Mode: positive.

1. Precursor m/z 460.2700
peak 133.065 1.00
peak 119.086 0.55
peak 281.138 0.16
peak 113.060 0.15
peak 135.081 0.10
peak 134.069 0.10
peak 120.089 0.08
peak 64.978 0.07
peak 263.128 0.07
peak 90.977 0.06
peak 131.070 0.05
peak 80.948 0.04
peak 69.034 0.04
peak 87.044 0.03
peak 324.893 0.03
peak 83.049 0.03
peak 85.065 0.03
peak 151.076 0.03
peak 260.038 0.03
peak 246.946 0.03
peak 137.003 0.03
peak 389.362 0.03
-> Peaks explained: 133.065 C9H9O+, 119.086 C9H11+. Likely formula C26H34O6 ([M+NH4]+, ion C26H38NO6+). Confidence 0.79. RT = 5.1 min

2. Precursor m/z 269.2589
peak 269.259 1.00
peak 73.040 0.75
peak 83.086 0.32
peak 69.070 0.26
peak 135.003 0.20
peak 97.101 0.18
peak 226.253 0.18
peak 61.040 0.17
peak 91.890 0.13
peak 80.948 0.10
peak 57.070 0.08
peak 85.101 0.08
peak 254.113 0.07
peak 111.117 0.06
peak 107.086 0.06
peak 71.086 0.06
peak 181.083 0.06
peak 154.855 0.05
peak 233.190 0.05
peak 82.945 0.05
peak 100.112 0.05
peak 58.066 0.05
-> Peaks explained: 97.101 C7H13+, 83.086 C6H11+, 73.040 C2H5N2O+, 69.070 C5H9+. Likely formula C16H32N2O ([M+H]+, ion C16H33N2O+). Confidence 0.78. RT = 5.1 min

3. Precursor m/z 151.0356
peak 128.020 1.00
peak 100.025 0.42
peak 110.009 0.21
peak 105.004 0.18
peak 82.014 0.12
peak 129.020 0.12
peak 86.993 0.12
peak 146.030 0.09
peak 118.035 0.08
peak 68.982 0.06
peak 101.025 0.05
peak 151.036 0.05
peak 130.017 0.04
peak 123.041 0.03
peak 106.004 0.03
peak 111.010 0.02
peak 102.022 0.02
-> Probably not a sample metabolite as such: magnesium adduct ion, MgC5H7N2O2+. Confidence 0.79. RT = 5.1 min

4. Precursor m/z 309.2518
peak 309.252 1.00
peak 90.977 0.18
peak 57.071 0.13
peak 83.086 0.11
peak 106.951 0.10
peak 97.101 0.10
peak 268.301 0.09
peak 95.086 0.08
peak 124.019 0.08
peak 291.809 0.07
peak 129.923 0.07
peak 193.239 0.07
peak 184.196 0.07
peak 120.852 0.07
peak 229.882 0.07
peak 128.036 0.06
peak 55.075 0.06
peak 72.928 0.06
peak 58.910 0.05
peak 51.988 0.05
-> Best ion formula, uncertain: C16H34N2NaO2+. This ion alone may not settle the call. RT = 5.1 min

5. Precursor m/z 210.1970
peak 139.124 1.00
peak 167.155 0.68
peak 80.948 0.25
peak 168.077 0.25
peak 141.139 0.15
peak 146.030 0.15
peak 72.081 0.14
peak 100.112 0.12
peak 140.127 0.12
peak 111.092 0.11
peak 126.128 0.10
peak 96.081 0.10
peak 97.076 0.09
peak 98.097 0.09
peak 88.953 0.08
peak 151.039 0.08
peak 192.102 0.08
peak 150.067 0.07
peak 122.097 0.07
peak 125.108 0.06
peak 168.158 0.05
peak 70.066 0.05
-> Fragment formulas: 167.155 C10H19N2+, 141.139 C8H17N2+, 139.124 C8H15N2+, 72.081 C4H10N+. Best ion formula, uncertain: C12H24N3+. Confidence 0.58. RT = 5.2 min

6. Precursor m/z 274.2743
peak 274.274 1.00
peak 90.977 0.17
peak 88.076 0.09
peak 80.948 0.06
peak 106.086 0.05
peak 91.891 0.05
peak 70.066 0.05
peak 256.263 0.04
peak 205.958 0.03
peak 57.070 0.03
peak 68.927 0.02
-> Fragments: 256.263 C16H34NO+, 57.070 C4H9+. Ion formula C16H36NO2+; adduct and structure open. RT = 5.2 min

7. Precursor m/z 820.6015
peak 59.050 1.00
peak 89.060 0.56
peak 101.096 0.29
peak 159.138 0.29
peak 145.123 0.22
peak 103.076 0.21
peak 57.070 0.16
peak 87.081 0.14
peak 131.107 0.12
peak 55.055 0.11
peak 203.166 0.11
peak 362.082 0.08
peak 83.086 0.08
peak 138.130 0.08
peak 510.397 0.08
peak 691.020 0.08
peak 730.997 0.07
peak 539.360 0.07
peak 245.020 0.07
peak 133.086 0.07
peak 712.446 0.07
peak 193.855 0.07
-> Main product ions: 159.138 C9H19O2+, 145.123 C8H17O2+, 103.076 C5H11O2+, 101.096 C6H13O+, 89.060 C4H9O2+, 59.050 C3H7O+. Best ion formula, uncertain: C40H86NO15+. Confidence 0.62. RT = 5.2 min

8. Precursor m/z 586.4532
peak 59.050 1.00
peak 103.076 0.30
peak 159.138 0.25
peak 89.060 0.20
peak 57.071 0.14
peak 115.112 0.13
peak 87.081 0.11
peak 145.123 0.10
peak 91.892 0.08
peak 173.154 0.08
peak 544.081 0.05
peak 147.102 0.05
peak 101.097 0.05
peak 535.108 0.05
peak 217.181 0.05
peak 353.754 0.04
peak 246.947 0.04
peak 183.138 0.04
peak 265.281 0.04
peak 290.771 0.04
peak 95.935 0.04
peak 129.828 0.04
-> Main product ions: 159.138 C9H19O2+, 115.112 C7H15O+, 103.076 C5H11O2+, 89.060 C4H9O2+, 59.050 C3H7O+, 57.071 C4H9+. Likely formula C29H60O10 ([M+NH4]+, ion C29H64NO10+). Class: Organooxygen compounds. Confidence 0.88. RT = 5.2 min

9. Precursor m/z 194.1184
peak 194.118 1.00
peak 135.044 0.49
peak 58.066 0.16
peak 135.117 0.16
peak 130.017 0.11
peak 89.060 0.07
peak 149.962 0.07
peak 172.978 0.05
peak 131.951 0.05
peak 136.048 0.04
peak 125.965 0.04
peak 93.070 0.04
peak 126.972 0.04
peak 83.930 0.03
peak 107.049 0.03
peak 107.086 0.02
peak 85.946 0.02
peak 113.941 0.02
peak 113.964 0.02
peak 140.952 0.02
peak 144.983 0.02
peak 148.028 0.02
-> Main product ions: 135.117 C10H15+, 135.044 C8H7O2+, 93.070 C7H9+, 58.066 C3H8N+. Best ion formula, uncertain: C11H16NO2+. Confidence 0.62. RT = 5.2 min.
Possible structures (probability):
(3-carboxyphenyl)methyl-trimethylazanium, C[N+](C)(C)Cc1cccc(C(=O)O)c1 as [M]+ (34%)
(4-carboxyphenyl)methyl-trimethylazanium, C[N+](C)(C)Cc1ccc(C(=O)O)cc1 as [M]+ (12%)
1,3-Benzodioxolylbutanamine, CCC(N)Cc1ccc2c(c1)OCO2 as [M+H]+ (5%)
none of these (49%)

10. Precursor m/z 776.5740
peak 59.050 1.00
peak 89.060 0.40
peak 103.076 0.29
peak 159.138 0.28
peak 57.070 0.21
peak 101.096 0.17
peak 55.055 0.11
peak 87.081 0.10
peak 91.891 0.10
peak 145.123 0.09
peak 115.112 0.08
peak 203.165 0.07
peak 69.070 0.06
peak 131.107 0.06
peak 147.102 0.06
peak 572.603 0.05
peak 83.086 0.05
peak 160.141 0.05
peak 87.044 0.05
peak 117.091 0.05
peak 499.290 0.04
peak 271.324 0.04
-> Fragment formulas: 159.138 C9H19O2+, 103.076 C5H11O2+, 101.096 C6H13O+, 89.060 C4H9O2+, 59.050 C3H7O+, 57.070 C4H9+. Likely formula C38H78O14 ([M+NH4]+, ion C38H82NO14+). Confidence 0.78. RT = 5.3 min

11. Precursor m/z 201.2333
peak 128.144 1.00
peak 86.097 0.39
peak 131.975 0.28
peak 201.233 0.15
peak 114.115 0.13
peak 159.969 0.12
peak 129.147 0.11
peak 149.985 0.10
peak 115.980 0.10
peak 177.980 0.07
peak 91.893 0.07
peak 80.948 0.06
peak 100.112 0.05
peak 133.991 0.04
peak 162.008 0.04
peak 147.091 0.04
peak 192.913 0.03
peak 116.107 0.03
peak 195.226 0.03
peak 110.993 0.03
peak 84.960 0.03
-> Assigned ions: 128.144 C8H18N+, 100.112 C6H14N+, 86.097 C5H12N+. Best ion formula, uncertain: C12H29N2+. Confidence 0.85. RT = 5.3 min.
Possible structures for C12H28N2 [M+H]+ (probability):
N,N,N',N'-tetraethylbutane-1,4-diamine, CCN(CC)CCCCN(CC)CC (10%)
none of these (90%)

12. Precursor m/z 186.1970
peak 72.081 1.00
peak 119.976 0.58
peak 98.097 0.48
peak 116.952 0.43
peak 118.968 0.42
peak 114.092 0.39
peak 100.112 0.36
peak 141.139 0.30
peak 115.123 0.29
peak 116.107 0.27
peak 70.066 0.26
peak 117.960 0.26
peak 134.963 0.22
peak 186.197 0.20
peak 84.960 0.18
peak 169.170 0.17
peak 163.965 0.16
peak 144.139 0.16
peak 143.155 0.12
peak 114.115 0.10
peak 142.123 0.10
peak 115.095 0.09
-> Fragments: 100.112 C6H14N+, 98.097 C6H12N+, 72.081 C4H10N+. Likely formula C10H23N3 ([M+H]+, ion C10H24N3+). Confidence 0.82. RT = 5.3 min

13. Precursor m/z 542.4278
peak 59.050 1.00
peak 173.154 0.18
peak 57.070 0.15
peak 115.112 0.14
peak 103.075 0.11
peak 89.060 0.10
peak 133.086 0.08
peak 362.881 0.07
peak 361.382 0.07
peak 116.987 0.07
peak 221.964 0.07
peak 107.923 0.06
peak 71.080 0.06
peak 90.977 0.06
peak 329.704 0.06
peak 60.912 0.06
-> Best ion formula, uncertain: C27H60NO9+. This spectrum alone may not be enough to confirm it. Confidence 0.64. RT = 5.3 min.
Possible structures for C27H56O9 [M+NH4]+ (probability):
CCCOC(C)COC(C)COC(C)COC(C)COC(C)COC(C)COC(C)COC(C)CO (11%)
CC(O)COC(C)COC(C)COC(C)COC(C)COC(C)COC(C)COC(C)COC(C)C (in silico) (8%)
none of these (81%)

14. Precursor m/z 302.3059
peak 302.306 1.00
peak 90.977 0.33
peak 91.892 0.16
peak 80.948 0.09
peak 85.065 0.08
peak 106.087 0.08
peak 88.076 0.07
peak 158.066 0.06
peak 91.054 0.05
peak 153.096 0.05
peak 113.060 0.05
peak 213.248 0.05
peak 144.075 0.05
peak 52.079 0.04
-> Best ion formula, uncertain: C18H40NO2+. RT = 5.3 min

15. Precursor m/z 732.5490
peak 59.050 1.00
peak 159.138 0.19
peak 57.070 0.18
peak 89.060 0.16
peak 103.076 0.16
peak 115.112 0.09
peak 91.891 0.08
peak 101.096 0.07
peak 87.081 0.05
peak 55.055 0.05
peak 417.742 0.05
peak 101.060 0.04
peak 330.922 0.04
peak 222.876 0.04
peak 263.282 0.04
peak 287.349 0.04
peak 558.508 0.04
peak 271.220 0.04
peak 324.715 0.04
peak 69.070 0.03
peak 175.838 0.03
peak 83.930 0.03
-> Likely formula C36H74O13 ([M+NH4]+, ion C36H78NO13+). Class: Organooxygen compounds. Confidence 0.89. RT = 5.3 min

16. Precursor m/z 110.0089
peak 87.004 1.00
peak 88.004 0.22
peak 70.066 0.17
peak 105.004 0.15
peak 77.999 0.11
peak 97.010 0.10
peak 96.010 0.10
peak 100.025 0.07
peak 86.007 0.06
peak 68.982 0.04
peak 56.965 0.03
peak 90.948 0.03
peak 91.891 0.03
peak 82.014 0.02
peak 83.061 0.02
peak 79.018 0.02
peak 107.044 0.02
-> Probably not a sample metabolite as such: magnesium adduct ion, MgC3H4NO2+. Confidence 0.94. RT = 5.4 min

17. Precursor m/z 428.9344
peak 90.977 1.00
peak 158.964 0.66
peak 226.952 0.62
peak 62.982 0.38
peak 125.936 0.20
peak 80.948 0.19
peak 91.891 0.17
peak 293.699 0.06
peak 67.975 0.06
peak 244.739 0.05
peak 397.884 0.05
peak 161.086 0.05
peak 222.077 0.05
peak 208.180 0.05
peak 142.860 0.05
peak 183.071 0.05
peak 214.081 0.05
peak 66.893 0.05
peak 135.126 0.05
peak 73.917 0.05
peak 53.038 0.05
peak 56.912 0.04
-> Reads as inorganic or metal-containing ion. Confidence 0.65. RT = 5.4 min

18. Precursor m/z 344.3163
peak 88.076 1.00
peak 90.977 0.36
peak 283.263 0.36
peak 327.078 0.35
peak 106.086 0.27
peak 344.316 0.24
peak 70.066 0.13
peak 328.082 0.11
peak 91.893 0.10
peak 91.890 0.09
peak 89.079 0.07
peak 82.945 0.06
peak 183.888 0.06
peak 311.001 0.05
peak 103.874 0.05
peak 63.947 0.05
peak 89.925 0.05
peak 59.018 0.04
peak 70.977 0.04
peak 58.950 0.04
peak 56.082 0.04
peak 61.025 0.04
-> [M+H]+ of C20H41NO3; a weak lead is N,N-bis(2-hydroxyethyl)hexadecanamide, CCCCCCCCCCCCCCCC(=O)N(CCO)CCO or something close to it. This scan alone may not settle the call. Confidence 0.50. RT = 5.4 min.
Possible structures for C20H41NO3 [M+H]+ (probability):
N,N-bis(2-hydroxyethyl)hexadecanamide, CCCCCCCCCCCCCCCC(=O)N(CCO)CCO (50%)
none of these (50%)

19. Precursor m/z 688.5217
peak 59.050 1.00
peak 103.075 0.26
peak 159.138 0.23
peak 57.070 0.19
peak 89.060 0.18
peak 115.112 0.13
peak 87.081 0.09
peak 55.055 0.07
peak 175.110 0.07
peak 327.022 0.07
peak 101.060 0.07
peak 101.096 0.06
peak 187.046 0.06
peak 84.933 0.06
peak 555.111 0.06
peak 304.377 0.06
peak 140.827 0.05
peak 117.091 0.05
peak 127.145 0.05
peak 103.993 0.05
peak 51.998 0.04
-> Assigned ions: 103.075 C5H11O2+, 59.050 C3H7O+. Likely formula C34H70O12 ([M+NH4]+, ion C34H74NO12+). Class: Organooxygen compounds. Confidence 0.88. RT = 5.4 min

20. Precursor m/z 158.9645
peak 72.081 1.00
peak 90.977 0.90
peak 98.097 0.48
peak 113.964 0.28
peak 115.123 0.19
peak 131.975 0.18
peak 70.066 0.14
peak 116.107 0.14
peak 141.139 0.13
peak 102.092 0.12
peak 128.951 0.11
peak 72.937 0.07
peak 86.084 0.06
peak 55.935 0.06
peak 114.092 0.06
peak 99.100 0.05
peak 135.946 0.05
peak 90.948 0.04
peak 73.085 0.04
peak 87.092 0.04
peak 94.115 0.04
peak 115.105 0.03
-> Reads as inorganic or metal-containing ion. This scan alone may not settle the call. Confidence 0.78. RT = 5.4 min

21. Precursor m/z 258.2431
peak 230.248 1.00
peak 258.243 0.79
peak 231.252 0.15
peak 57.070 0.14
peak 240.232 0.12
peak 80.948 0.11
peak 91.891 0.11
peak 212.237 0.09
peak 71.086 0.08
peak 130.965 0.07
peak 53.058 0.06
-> Fragments: 240.232 C15H30NO+, 230.248 C14H32NO+, 57.070 C4H9+. Likely formula C15H31NO2 ([M+H]+, ion C15H32NO2+). Confidence 0.89. RT = 5.4 min.
Possible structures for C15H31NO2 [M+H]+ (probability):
CCCCCCCCCCCCN(C=O)CCO (in silico) (20%)
none of these (80%)

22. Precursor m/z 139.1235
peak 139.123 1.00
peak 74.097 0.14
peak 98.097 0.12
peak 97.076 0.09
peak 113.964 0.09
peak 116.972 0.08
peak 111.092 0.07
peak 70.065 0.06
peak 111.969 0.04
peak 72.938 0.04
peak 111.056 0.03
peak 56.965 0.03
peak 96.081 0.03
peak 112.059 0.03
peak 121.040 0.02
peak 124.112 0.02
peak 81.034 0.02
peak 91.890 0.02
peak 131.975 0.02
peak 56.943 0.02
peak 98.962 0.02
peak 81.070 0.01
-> Best ion formula, uncertain: C8H15N2+. This scan alone may not settle the call. Confidence 0.78. RT = 5.5 min

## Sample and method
Organism: Homo sapiens
MS platform: Q Exactive
Material: serum
Dataset: U19 T1000 Serum Untargeted Metabolomics
Accession: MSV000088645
